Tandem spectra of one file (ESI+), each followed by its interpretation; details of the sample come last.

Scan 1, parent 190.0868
43.9286 14
70.0654 25 C4H8N+
93.0448 37
104.1273 13
105.0702 100 C8H9+
120.0559 15
120.0810 43 C8H10N+
144.0810 28 C10H10N+
162.1039 19
Interpretation: C11H12NO2+; most likely C11H11NO2 as [M+H]+. No structure assigned. CE 60.

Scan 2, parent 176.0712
79.0545 46 C6H7+
80.0498 57 C5H6N+
91.0546 61 C7H7+
93.0451 78
103.0544 70 C8H7+
105.0702 57 C8H9+
106.0656 61 C7H8N+
118.1332 43
120.0560 61
120.0808 44 C8H10N+
130.0653 100 C9H8N+
133.0394 37
133.0641 60
153.8216 37
Interpretation: C10H10NO2+; most likely C10H9NO2 as [M+H]+. No structure assigned. CE 90.
Candidates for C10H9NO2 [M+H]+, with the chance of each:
  11% Indole-3-acetic acid, O=C(O)Cc1c[nH]c2ccccc12
  89% none of these

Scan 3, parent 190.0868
82.0783 11
94.0292 14 C5H4NO+
103.0545 24 C8H7+
105.0701 84 C8H9+
107.0608 11
114.8836 11
117.0702 15 C9H9+
118.0654 18 C8H8N+
120.0811 100 C8H10N+
121.0760 15
134.0713 15
144.0809 27 C10H10N+
153.8759 13
179.2275 11
Interpretation: C11H12NO2+; most likely C11H11NO2 as [M+H]+. No structure assigned. CE 60.

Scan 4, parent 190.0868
59.9957 13
79.0543 22 C6H7+
81.0448 15
93.0448 17
103.0545 14 C8H7+
105.0699 100 C8H9+
107.0604 17
118.0654 19 C8H8N+
120.0810 57 C8H10N+
134.0714 35
144.0811 21 C10H10N+
145.0845 16
147.0789 16
Interpretation: C11H12NO2+; most likely C11H11NO2 as [M+H]+. No structure assigned. CE 60.

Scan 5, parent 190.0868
93.0448 12
96.0446 11 C5H6NO+
97.0872 8
103.0543 27 C8H7+
105.0701 69 C8H9+
107.0608 9
120.0809 100 C8H10N+
134.0716 13
144.0811 17 C10H10N+
147.8653 8
162.1028 13
190.0869 14 C11H12NO2+ (precursor)
Interpretation: C11H12NO2+; most likely C11H11NO2 as [M+H]+. No structure assigned. CE 60.

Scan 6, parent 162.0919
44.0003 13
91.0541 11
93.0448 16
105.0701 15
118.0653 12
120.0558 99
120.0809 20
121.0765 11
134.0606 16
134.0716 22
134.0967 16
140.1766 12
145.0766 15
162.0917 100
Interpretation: C10H12NO+; most likely C10H11NO as [M+H]+. No structure assigned. CE 40.

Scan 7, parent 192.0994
43.9539 22
68.0497 29 C4H6N+
70.0653 26 C4H8N+
91.0545 26 C7H7+
105.0701 87 C8H9+
107.0499 22 C7H7O+
111.0554 100
120.0813 31 C8H10N+
129.0703 26 C10H9+
146.0602 33 C9H8NO+
146.0967 52 C10H12N+
153.8422 33
153.9007 21
174.1026 23
Interpretation: Composition C11H14NO2+; not identified further. CE 60.

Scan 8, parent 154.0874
43.0179 3
55.0543 2
56.0496 4 C3H6N+
57.0699 2
70.0652 5 C4H8N+
84.0809 100 C5H10N+
Interpretation: Composition C8H12NO2+; not identified further. CE 80.
Candidates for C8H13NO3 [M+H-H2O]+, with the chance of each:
  21% 1-acetylpiperidine-2-carboxylic acid, CC(=O)N1CCCCC1C(=O)O
  79% none of these

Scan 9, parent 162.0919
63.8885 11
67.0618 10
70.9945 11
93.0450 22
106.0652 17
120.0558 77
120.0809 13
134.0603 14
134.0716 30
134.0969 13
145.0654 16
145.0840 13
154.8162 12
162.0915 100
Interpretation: C10H12NO+; most likely C10H11NO as [M+H]+. No structure assigned. CE 40.

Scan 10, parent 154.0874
42.0340 2
43.0179 5 C2H3O+
55.0544 4 C4H7+
56.0496 7 C3H6N+
57.0700 5 C4H9+
69.0575 2
70.0653 12 C4H8N+
84.0445 4 C4H6NO+
84.0809 100 C5H10N+
124.0953 2
136.0953 2
Interpretation: C8H12NO2+; most likely C8H11NO2 as [M+H]+. No structure assigned. CE 80.

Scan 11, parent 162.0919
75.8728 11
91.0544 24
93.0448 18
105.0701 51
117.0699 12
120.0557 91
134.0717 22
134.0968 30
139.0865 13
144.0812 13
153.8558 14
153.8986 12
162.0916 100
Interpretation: C10H12NO+; most likely C10H11NO as [M+H]+. No structure assigned. CE 40.

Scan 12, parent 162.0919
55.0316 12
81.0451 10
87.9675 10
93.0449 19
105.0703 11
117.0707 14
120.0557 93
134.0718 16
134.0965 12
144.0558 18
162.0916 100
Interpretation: C10H12NO+; most likely C10H11NO as [M+H]+. No structure assigned. CE 40.

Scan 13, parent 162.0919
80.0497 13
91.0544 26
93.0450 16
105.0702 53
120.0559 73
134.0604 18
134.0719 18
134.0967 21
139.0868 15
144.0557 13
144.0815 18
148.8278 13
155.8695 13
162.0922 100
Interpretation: C10H12NO+; most likely C10H11NO as [M+H]+. No structure assigned. CE 40.

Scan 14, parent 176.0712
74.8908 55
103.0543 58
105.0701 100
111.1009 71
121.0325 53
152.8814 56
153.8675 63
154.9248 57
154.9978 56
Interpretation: Tentative composition C10H10NO2+. A better scan would help confirm this. Much of the strong signal is not assigned to this ion. CE 90.

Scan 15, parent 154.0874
41.0387 7 C3H5+
42.0340 6 C2H4N+
55.0544 10 C4H7+
56.0496 10 C3H6N+
57.0699 6 C4H9+
69.0701 4 C5H9+
70.0653 28 C4H8N+
72.0811 4
84.0446 6 C4H6NO+
84.0809 100 C5H10N+
98.0966 5 C6H12N+
124.0952 6
126.0919 5 C7H12NO+
136.0957 5
Interpretation: C8H12NO2+; most likely C8H11NO2 as [M+H]+. No structure assigned. CE 80.

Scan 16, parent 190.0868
63.9041 13
70.0653 18 C4H8N+
80.0498 20 C5H6N+
93.0450 20
103.0545 20 C8H7+
105.0703 100 C8H9+
107.0605 18
118.0656 17 C8H8N+
120.0811 57 C8H10N+
134.0486 14
134.0718 17
144.0813 35 C10H10N+
183.0429 16
Interpretation: C11H12NO2+; most likely C11H11NO2 as [M+H]+. No structure assigned. CE 60.

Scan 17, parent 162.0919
57.0793 10
57.9023 9
80.0498 8 C5H6N+
91.0545 13 C7H7+
93.0449 16
105.0700 26 C8H9+
117.0704 15 C9H9+
120.0557 56
134.0602 21 C8H8NO+
134.0720 15 C9H10O+•
144.0809 18 C10H10N+
145.0655 10 C10H9O+
153.8125 10
162.0915 100 C10H12NO+ (precursor)
Interpretation: C10H12NO+; most likely C10H11NO as [M+H]+. No structure assigned. CE 40.

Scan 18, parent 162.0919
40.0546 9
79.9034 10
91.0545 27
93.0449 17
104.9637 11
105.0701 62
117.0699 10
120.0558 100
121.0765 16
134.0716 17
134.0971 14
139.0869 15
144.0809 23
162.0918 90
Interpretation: C10H12NO+; most likely C10H11NO as [M+H]+. No structure assigned. CE 40.

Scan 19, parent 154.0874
41.0387 3
42.0340 4
43.0180 6 C2H3O+
55.0544 7 C4H7+
56.0496 7 C3H6N+
57.0699 9 C4H9+
67.0544 3
69.0575 3
69.0700 3
70.0653 18 C4H8N+
84.0446 7 C4H6NO+
84.0809 100 C5H10N+
124.0952 3
136.0956 4
Interpretation: C8H12NO2+; most likely C8H11NO2 as [M+H]+. No structure assigned. CE 80.

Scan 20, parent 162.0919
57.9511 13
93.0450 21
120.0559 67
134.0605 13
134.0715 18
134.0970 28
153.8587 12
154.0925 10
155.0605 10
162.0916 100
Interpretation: C10H12NO+; most likely C10H11NO as [M+H]+. No structure assigned. CE 40.

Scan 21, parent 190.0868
49.0125 15
55.0542 26 C4H7+
93.0449 38
105.0701 100 C8H9+
107.0605 17
120.0812 44 C8H10N+
132.1285 16
134.0720 30 C9H10O+•
144.0811 53 C10H10N+
147.0556 17
175.1797 16
190.0872 25 C11H12NO2+ (precursor)
Interpretation: C11H12NO2+; most likely C11H11NO2 as [M+H]+. No structure assigned. A better scan would help confirm this. CE 60.

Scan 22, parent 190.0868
70.0655 13 C4H8N+
91.0545 14 C7H7+
93.0450 16
98.0966 17
103.0545 47 C8H7+
105.0701 82 C8H9+
107.0492 18 C7H7O+
118.0652 22 C8H8N+
120.0559 13
120.0809 100 C8H10N+
134.0718 22
144.0814 29 C10H10N+
153.8427 12
162.0930 13
Interpretation: C11H12NO2+; most likely C11H11NO2 as [M+H]+. No structure assigned. CE 60.

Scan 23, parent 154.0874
41.0387 2
42.0339 3
43.0179 4 C2H3O+
55.0543 5 C4H7+
56.0496 6 C3H6N+
57.0700 3
70.0653 11 C4H8N+
84.0445 4
84.0809 100 C5H10N+
126.0919 2
136.0953 3
Interpretation: Composition C8H12NO2+; not identified further. CE 80.
Candidates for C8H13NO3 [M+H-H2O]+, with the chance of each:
  21% 1-acetylpiperidine-2-carboxylic acid, CC(=O)N1CCCCC1C(=O)O
  79% none of these

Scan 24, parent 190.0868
70.0653 21 C4H8N+
86.0966 15
96.0447 16 C5H6NO+
103.0544 29 C8H7+
105.0701 72 C8H9+
113.0242 13
118.0657 16 C8H8N+
120.0810 100 C8H10N+
144.0812 29 C10H10N+
147.0795 19
152.0188 12
153.8593 15
162.0663 12
190.0874 17 C11H12NO2+ (precursor)
Interpretation: C11H12NO2+; most likely C11H11NO2 as [M+H]+. No structure assigned. CE 60.

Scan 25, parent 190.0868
65.0071 16
70.0654 31 C4H8N+
72.0813 22
86.0969 23
105.0701 100 C8H9+
105.9780 19
120.0812 49 C8H10N+
134.0717 30
144.0812 49 C10H10N+
Interpretation: C11H12NO2+; most likely C11H11NO2 as [M+H]+. No structure assigned. CE 60.

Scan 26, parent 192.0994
55.0544 20 C4H7+
68.0496 21 C4H6N+
70.0652 27 C4H8N+
81.0450 14
91.0544 26 C7H7+
94.0292 14 C5H4NO+
105.0702 66 C8H9+
111.0554 100
118.0656 25 C8H8N+
120.0811 20 C8H10N+
146.0608 18 C9H8NO+
146.0967 31 C10H12N+
147.0923 19
192.1030 21 C11H14NO2+ (precursor)
Interpretation: Composition C11H14NO2+; not identified further. CE 60.

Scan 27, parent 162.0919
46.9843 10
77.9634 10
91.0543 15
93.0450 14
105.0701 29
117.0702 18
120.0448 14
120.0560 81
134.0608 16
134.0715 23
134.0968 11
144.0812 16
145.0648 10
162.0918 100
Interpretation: C10H12NO+; most likely C10H11NO as [M+H]+. No structure assigned. CE 40.

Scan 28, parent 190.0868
68.0498 22 C4H6N+
80.0498 20 C5H6N+
87.0999 21
91.0545 19 C7H7+
93.0452 21
105.0700 100 C8H9+
107.0607 25
118.0653 25 C8H8N+
120.0811 44 C8H10N+
134.0717 32
144.0811 38 C10H10N+
153.8584 23
162.1027 24
190.0871 28 C11H12NO2+ (precursor)
Interpretation: C11H12NO2+; most likely C11H11NO2 as [M+H]+. No structure assigned. A better scan would help confirm this. CE 60.

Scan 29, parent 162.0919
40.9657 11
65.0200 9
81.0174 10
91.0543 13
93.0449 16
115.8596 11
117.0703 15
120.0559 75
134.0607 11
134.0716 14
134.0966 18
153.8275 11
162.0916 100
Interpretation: C10H12NO+; most likely C10H11NO as [M+H]+. No structure assigned. CE 40.

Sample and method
Source: Bacteroides uniformis
MS platform: Thermo Orbitrap Exploris 480
Material: culture supernatant
Strain: strain H1
Medium: tryptic soy broth
Sample: condition: MECFS; sample source: Human gut bacteria; chromatography: Reversed phase; CORTECS UPLC T3 (50 x 2.1mm, 1.6um)
Dataset: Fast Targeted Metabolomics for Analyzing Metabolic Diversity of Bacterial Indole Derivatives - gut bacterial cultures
